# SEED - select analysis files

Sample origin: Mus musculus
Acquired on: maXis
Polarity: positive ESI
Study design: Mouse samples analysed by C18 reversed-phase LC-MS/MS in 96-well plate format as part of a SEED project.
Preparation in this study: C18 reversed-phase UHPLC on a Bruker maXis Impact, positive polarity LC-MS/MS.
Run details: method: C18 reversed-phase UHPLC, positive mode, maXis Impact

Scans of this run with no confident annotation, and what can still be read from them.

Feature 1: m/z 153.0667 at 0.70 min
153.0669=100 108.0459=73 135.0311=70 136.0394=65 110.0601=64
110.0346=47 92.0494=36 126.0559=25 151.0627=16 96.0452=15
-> [M+H]+ of C7H8N2O2; best candidate, uncertain: N1-Methyl-2-pyridone-5-carboxamide, Cn1cc(C(N)=O)ccc1=O. This spectrum alone may not be enough to confirm it.
Structure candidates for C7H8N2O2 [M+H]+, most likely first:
  61% N1-Methyl-2-pyridone-5-carboxamide, Cn1cc(C(N)=O)ccc1=O
  39% other
Peaks:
  92.0494 C6H6N+ (CH3NO2 lost)
  96.0452 C5H6NO+ (C2H3NO lost)
  108.0459 C6H6NO+ (CH3NO lost)
  110.0601 C6H8NO+ (HNCO lost)
  126.0559 C6H8NO2+ (HCN lost)
  136.0394 C7H6NO2+ (NH3 lost)
  153.0669 precursor

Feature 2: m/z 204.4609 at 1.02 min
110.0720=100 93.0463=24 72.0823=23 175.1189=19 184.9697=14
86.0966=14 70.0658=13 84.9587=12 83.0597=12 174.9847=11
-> Not annotated.

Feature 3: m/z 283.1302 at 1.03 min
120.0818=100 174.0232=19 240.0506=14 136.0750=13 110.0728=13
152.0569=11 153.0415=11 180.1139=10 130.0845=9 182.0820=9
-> C13H19N2O5+; most likely C13H18N2O5 as [M+H]+. No structure assigned. Class: Carboxylic acids and derivatives. A better scan would help confirm this.
Peaks:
  120.0818 C8H10N+
  152.0569 C4H10NO5+
  182.0820 C9H12NO3+

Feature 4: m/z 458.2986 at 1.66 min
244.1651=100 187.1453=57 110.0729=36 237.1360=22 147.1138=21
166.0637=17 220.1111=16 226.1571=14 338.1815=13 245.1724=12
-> C21H40N5O6+; most likely C21H39N5O6 as [M+H]+. No structure assigned. Class: Polypeptides.
Structure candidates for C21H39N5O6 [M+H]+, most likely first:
  11% CCC(C)C(NC(=O)C(N)C(C)O)C(=O)N1CCCC1C(=O)NC(CCCCN)C(=O)O (in silico)
  6% CC(C)CC(NC(=O)C(N)C(C)O)C(=O)N1CCCC1C(=O)NC(CCCCN)C(=O)O (in silico)
  83% other
Peaks:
  147.1138 C6H15N2O2+
  166.0637 C9H10O3+•
  187.1453 C9H19N2O2+
  220.1111 C13H16O3+•
  226.1571 C11H20N3O2+

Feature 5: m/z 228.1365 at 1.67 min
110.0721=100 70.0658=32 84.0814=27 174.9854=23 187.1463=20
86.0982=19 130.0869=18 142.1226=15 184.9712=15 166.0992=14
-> Small ions: 84.0814 C5H10N+, 70.0658 C4H8N+.

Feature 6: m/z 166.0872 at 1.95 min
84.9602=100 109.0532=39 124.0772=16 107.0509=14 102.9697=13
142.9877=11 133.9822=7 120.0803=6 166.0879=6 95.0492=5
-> C9H12NO2+; most likely C9H11NO2 as [M+H]+. No structure assigned. Some main peaks are unassigned, so the spectrum may be mixed.

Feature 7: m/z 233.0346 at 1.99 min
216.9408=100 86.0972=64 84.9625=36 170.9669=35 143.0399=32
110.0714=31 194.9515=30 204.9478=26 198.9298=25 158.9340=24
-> Reads as inorganic or metal-containing ion.

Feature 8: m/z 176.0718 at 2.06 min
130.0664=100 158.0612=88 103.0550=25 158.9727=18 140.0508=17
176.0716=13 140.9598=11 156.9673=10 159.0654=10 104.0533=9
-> C10H10NO2+; most likely C10H9NO2 as [M+H]+. No structure assigned. Class: Quinolines and derivatives. A better scan would help confirm this.
Structure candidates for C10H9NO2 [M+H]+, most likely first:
  15% 4-hydroxy-3-methyl-1H-quinolin-2-one, Cc1c(O)c2ccccc2[nH]c1=O
  85% other
Peaks:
  103.0550 C8H7+ (C2H3NO2 lost)
  130.0664 C9H8N+ (CH2O2 lost)
  140.0508 C10H6N+ (2 H2O lost)
  158.0612 C10H8NO+ (H2O lost)
  176.0716 precursor
